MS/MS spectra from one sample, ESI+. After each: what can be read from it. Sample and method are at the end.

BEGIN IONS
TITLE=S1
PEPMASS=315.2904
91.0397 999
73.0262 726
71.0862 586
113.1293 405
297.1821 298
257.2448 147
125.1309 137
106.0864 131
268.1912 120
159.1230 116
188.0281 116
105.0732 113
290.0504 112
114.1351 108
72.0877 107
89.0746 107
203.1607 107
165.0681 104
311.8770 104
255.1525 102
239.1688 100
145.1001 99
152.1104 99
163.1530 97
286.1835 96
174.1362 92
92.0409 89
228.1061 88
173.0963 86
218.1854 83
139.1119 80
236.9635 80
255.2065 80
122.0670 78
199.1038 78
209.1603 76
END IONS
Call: Ion formula probably C19H39O3+. tR 12.6 min.

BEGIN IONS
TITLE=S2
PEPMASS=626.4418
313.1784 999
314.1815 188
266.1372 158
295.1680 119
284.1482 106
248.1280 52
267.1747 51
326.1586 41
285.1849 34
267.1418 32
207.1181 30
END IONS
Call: Ion formula probably C38H60NO6+. This ion alone may not settle the call. Confidence 0.64. tR 12.7 min.
Fragment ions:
248.1280: C14H18NO3+
266.1372: C14H20NO4+
267.1747: C19H23O+
284.1482: C14H22NO5+
295.1680: C20H23O2+
313.1784: C20H25O3+
326.1586: C16H24NO6+

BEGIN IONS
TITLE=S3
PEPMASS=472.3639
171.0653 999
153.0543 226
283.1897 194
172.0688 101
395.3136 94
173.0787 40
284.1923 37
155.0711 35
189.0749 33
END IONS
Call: Ion formula probably C26H50NO6+. Confidence 0.69. tR 12.7 min.
Fragment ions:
153.0543: C8H9O3+
171.0653: C8H11O4+
283.1897: C16H27O4+
395.3136: C24H43O4+ (loss of C2H7NO2)

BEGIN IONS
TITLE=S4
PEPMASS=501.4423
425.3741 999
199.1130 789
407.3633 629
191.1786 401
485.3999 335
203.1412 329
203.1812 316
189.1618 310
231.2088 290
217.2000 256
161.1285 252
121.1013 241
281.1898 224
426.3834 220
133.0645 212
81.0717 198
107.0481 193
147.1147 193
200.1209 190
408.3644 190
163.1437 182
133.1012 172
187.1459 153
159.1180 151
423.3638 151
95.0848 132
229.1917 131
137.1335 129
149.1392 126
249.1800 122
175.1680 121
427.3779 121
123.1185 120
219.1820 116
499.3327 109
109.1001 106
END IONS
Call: Candidate ion formulas, none certain: C32H57N2O2+, score 0.53. If right, neutral C32H56N2O2, [M+H]+. If C32H57N2O2+: assigned ions: 425.3741 C30H49O+, 423.3638 C30H47O+, 229.1917 C12H25N2O2+, 203.1812 C15H23+, 203.1412 C14H19O+, 199.1130 C14H15O+, 191.1786 C14H23+, 189.1618 C14H21+, 175.1680 C10H23O2+, 163.1437 C7H19N2O2+, 161.1285 C7H17N2O2+, 159.1180 C12H15+, 147.1147 C11H15+, 137.1335 C10H17+, 133.1012 C10H13+, 133.0645 C9H9O+, 123.1185 C9H15+, 121.1013 C9H13+, 109.1001 C8H13+, 107.0481 C7H7O+, 95.0848 C7H11+. tR 12.7 min.

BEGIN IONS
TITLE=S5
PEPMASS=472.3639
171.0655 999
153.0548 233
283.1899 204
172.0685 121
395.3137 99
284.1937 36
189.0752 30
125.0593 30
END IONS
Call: Ion formula probably C26H50NO6+. Confidence 0.69. tR 12.7 min.
Fragment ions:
153.0548: C8H9O3+
171.0655: C8H11O4+
283.1899: C16H27O4+
395.3137: C24H43O4+ (loss of C2H7NO2)

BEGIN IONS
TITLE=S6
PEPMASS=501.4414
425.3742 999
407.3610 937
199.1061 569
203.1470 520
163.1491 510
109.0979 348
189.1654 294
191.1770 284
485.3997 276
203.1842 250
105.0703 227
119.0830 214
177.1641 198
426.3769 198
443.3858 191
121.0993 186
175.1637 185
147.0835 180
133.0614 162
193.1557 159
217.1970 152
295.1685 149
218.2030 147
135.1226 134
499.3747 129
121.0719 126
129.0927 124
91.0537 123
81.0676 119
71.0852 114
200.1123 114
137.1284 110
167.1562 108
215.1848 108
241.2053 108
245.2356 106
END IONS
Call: Low-mass fragments fit 163.1491 C12H19+, 129.0927 C7H13O2+, 71.0852 C5H11+. tR 12.8 min.

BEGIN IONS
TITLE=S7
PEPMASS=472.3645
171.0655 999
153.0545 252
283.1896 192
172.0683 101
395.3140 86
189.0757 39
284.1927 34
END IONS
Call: Ion formula probably C26H50NO6+. Confidence 0.69. tR 12.8 min.
Fragment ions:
153.0545: C8H9O3+
171.0655: C8H11O4+
283.1896: C16H27O4+
395.3140: C24H43O4+ (loss of C2H7NO2)

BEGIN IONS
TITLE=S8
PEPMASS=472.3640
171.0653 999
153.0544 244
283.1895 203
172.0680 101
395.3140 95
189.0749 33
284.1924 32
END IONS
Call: Ion formula probably C26H50NO6+. Confidence 0.69. tR 12.8 min.
Fragment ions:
153.0544: C8H9O3+
171.0653: C8H11O4+
283.1895: C16H27O4+
395.3140: C24H43O4+ (loss of C2H7NO2)

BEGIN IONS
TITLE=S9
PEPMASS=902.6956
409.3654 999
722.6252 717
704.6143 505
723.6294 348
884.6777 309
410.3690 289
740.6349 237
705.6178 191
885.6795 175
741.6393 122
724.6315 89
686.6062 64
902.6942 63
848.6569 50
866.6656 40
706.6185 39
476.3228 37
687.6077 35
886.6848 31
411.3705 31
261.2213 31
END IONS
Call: Tentatively the lipid HexCer 44:2;O6 (C50H95NO12, [M+H]+). Confidence 0.58. tR 12.9 min.
Fragment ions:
409.3654: C26H49O3+
704.6143: C44H82NO5+
722.6252: C44H84NO6+
740.6349: C44H86NO7+
741.6393: C48H85O5+
848.6569: C50H90NO9+ (loss of 3 H2O)
866.6656: C50H92NO10+ (loss of 2 H2O)
884.6777: C50H94NO11+ (loss of H2O)
902.6942: precursor

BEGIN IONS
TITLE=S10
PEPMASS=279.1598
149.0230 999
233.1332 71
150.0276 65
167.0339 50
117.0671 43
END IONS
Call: Ion C16H23O4+, likely [M+H]+ of C16H22O4; structure open. Class: Benzene and substituted derivatives. Confidence 1.00. tR 12.9 min.
Structure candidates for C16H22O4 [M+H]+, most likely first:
30% Dibutyl phthalate, CCCCOC(=O)c1ccccc1C(=O)OCCCC
11% Diisobutyl phthalate, CC(C)COC(=O)c1ccccc1C(=O)OCC(C)C
59% none of these
Fragment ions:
149.0230: C8H5O3+
167.0339: C8H7O4+

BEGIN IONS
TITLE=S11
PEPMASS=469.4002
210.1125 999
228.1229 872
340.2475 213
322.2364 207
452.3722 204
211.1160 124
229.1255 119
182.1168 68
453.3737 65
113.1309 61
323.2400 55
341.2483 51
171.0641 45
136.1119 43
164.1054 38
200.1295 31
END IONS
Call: Ion C27H53N2O4+, likely [M+NH4]+ of C27H49NO4; structure open. Confidence 0.75. tR 13.0 min.
Fragment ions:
113.1309: C8H17+
136.1119: C9H14N+
171.0641: C8H11O4+
182.1168: C10H16NO2+
210.1125: C11H16NO3+
228.1229: C11H18NO4+
340.2475: C19H34NO4+
452.3722: C27H50NO4+ (loss of NH3)

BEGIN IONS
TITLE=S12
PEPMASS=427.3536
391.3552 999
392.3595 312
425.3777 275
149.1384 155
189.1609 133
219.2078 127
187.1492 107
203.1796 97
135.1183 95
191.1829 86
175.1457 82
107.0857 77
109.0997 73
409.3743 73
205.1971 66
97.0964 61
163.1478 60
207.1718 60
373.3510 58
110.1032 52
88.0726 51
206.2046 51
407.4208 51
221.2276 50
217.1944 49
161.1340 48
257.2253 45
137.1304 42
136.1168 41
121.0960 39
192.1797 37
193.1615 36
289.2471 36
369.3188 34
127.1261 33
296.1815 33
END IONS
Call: Ion formula probably C29H47O2+. A better scan would help confirm this. tR 13.0 min.

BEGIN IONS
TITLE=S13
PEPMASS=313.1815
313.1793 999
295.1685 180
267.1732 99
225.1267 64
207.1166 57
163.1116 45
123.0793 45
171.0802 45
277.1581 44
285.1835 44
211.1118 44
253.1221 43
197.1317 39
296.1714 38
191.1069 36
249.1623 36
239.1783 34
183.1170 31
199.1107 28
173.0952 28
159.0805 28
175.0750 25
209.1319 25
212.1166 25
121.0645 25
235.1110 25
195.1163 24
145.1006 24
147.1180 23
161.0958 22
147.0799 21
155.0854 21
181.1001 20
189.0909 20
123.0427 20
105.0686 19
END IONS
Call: Ion formula probably C20H25O3+. Confidence 0.74. tR 13.1 min.
Fragment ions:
105.0686: C8H9+
121.0645: C8H9O+
123.0427: C7H7O2+
123.0793: C8H11O+
145.1006: C11H13+
147.0799: C10H11O+
147.1180: C11H15+
155.0854: C12H11+
159.0805: C11H11O+
161.0958: C11H13O+
163.1116: C11H15O+
171.0802: C12H11O+
173.0952: C12H13O+
175.0750: C11H11O2+
181.1001: C14H13+
183.1170: C14H15+
189.0909: C12H13O2+
191.1069: C12H15O2+
195.1163: C15H15+
197.1317: C15H17+
199.1107: C14H15O+
207.1166: C16H15+
209.1319: C16H17+
211.1118: C15H15O+
225.1267: C16H17O+ (loss of C4H8O2)
235.1110: C17H15O+ (loss of C3H10O2)
239.1783: C18H23+ (loss of C2H2O3)
249.1623: C19H21+ (loss of CH2O2 + H2O)
253.1221: C17H17O2+ (loss of C3H8O)
267.1732: C19H23O+ (loss of CH2O2)
277.1581: C20H21O+ (loss of 2 H2O)
285.1835: C19H25O2+ (loss of CO)
295.1685: C20H23O2+ (loss of H2O)
313.1793: precursor

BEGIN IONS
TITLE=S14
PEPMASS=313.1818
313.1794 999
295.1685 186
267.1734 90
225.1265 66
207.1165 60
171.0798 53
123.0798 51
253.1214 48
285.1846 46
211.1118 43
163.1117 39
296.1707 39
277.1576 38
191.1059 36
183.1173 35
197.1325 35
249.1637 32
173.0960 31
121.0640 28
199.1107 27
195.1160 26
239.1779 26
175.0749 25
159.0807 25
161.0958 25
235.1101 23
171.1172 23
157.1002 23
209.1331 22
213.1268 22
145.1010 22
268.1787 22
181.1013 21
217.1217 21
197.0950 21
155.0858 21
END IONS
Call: Ion formula probably C20H25O3+. Confidence 0.74. tR 13.1 min.
Fragment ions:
121.0640: C8H9O+
123.0798: C8H11O+
145.1010: C11H13+
155.0858: C12H11+
157.1002: C12H13+
159.0807: C11H11O+
161.0958: C11H13O+
163.1117: C11H15O+
171.0798: C12H11O+
171.1172: C13H15+
173.0960: C12H13O+
175.0749: C11H11O2+
181.1013: C14H13+
183.1173: C14H15+
191.1059: C12H15O2+
195.1160: C15H15+
197.0950: C14H13O+
197.1325: C15H17+
199.1107: C14H15O+
207.1165: C16H15+
209.1331: C16H17+
211.1118: C15H15O+
213.1268: C15H17O+
217.1217: C14H17O2+ (loss of C6H8O)
225.1265: C16H17O+ (loss of C4H8O2)
235.1101: C17H15O+ (loss of C3H10O2)
239.1779: C18H23+ (loss of C2H2O3)
249.1637: C19H21+ (loss of CH2O2 + H2O)
253.1214: C17H17O2+ (loss of C3H8O)
267.1734: C19H23O+ (loss of CH2O2)
277.1576: C20H21O+ (loss of 2 H2O)
285.1846: C19H25O2+ (loss of CO)
295.1685: C20H23O2+ (loss of H2O)
313.1794: precursor

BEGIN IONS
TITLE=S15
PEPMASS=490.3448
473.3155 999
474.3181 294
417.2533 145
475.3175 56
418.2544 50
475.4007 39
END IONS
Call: Candidate ion formulas, none certain: C36H44N+, score 0.54. If C36H44N+: peaks explained: 473.3155 C36H41+, 417.2533 C32H33+. Neutral losses: NH3 to 473.3155. tR 13.2 min.

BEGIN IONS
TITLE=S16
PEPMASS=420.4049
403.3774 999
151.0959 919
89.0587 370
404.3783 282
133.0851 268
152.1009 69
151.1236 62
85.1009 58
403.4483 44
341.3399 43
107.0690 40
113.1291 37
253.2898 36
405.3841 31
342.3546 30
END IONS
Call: [M+NH4]+ of C24H50O4; a weak lead is 2-[2-(2-octadecoxyethoxy)ethoxy]ethanol, CCCCCCCCCCCCCCCCCCOCCOCCOCCO or something close to it. Confidence 0.50. tR 13.4 min.
Structure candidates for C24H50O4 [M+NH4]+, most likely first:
50% 2-[2-(2-octadecoxyethoxy)ethoxy]ethanol, CCCCCCCCCCCCCCCCCCOCCOCCOCCO
3% CC(C)CCCCCCCCCCCCCCCOCCOCCOCCO (in silico)
47% none of these
Fragment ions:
85.1009: C6H13+
151.0959: C6H15O4+
341.3399: C22H45O2+ (loss of C2H9NO2)
403.3774: C24H51O4+ (loss of NH3)

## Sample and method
Source: Euphorbia weberbaueri
Mass spectrometer: Maxis II q-TOF
Preparation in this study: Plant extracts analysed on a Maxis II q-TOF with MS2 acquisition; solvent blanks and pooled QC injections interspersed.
Data set: Various plant parts
Tags: Euphorbia, LC-MS
